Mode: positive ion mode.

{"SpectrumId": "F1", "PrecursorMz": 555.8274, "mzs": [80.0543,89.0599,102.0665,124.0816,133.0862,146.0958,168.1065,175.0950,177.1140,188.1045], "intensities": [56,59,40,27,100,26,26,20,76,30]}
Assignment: By mass alone: 89.0599 C4H9O2+. Often a marker: 89.0599 (polyethylene glycol unit); isomers are possible. Formula: undetermined. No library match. RT = 4.0 min

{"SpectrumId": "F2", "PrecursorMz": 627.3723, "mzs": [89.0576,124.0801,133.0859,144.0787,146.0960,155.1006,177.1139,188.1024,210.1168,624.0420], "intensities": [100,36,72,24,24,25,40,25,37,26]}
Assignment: By mass alone: 146.0960 C10H12N+. Formula: undetermined. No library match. RT = 4.1 min

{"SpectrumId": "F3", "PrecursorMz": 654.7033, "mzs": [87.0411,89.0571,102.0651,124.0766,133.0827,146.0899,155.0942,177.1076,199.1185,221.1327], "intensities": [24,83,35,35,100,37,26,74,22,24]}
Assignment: By mass alone: 124.0766 C7H10NO+, 102.0651 C3H8N3O+. Formula: undetermined. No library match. RT = 4.4 min

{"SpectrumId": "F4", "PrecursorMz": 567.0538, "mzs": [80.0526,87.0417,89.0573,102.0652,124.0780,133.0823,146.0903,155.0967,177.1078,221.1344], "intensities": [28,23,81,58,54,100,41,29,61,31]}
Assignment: By mass alone: 102.0652 C3H8N3O+. Formula: undetermined. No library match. RT = 4.4 min

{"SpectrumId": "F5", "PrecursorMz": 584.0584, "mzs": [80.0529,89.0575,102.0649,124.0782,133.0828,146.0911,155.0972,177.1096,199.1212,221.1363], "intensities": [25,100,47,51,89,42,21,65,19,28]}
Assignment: By mass alone: 146.0911 C5H12N3O2+, 102.0649 C3H8N3O+. Formula: undetermined. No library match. RT = 4.4 min

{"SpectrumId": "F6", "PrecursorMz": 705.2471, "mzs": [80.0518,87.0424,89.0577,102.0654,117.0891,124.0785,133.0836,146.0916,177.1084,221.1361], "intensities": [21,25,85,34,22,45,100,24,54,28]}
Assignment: By mass alone: 146.0916 C5H12N3O2+, 102.0654 C3H8N3O+. Formula: undetermined. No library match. RT = 4.4 min

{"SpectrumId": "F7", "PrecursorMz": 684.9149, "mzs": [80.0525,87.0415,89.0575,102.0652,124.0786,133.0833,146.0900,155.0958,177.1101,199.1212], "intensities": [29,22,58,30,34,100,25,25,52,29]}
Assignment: By mass alone: 102.0652 C3H8N3O+. Formula: undetermined. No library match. RT = 4.4 min

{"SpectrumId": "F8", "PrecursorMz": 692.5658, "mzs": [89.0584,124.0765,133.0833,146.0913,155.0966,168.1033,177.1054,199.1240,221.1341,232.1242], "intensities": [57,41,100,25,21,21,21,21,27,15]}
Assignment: By mass alone: 146.0913 C5H12N3O2+, 124.0765 C7H10NO+. Formula: undetermined. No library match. RT = 4.4 min

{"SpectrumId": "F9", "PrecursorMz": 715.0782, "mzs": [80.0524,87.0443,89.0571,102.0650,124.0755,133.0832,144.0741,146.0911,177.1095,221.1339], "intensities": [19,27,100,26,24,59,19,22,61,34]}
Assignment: By mass alone: 146.0911 C5H12N3O2+, 102.0650 C3H8N3O+, 87.0443 C4H7O2+. Formula: undetermined. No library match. RT = 4.4 min

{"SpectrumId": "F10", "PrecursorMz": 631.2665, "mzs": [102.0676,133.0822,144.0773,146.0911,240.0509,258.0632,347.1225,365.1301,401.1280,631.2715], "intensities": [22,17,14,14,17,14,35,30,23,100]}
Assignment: By mass alone: 146.0911 C5H12N3O2+. Formula: undetermined. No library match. RT = 4.6 min

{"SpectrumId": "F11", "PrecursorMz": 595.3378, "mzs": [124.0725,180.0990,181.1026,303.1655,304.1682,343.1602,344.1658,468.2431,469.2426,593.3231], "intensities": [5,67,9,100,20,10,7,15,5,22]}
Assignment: Ion formula probably C33H45N4O6+. What was isolated is the M+2 isotope of that ion. RT = 4.7 min

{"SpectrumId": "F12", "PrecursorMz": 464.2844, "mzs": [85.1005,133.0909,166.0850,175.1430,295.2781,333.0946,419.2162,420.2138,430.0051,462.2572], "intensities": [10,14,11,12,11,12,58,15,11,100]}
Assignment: By mass alone: 85.1005 C6H13+. Formula: undetermined. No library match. RT = 5.7 min

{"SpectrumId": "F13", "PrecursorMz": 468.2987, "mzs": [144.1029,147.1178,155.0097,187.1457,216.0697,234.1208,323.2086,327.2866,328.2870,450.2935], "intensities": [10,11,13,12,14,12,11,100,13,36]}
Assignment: By mass alone: 147.1178 C11H15+, 144.1029 C7H14NO2+. Formula: undetermined. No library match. RT = 6.3 min

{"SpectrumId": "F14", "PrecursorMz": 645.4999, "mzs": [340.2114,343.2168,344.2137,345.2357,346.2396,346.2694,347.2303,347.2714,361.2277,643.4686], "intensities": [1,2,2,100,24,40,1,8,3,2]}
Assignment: Candidate ion formulas, none certain: C34H69N4O5S+ (score 0.09, explains 94%). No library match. RT = 6.4 min

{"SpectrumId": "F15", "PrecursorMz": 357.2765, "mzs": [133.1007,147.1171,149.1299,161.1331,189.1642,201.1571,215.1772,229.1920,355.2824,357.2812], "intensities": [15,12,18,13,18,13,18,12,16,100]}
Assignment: Ion formula C24H37O2+; adduct and structure open. A better scan would help confirm this. RT = 6.4 min

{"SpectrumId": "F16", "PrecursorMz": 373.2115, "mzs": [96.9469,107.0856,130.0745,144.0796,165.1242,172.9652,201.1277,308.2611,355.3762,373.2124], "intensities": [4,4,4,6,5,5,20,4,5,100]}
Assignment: By mass alone: 107.0856 C8H11+. Candidate ion formulas, none certain: C21H29N2O4+ (score 0.10, explains 61%). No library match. RT = 7.0 min

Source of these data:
Sample origin: Homo sapiens
Instrument: impact
Preparation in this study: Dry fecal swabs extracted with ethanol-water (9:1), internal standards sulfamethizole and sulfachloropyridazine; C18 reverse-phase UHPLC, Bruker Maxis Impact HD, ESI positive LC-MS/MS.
Clinical group: healthy
Material: feces
Time: day 6
Method: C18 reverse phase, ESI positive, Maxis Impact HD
Extract: ethanol-water (9:1)
Data set: Malawi Legume Study
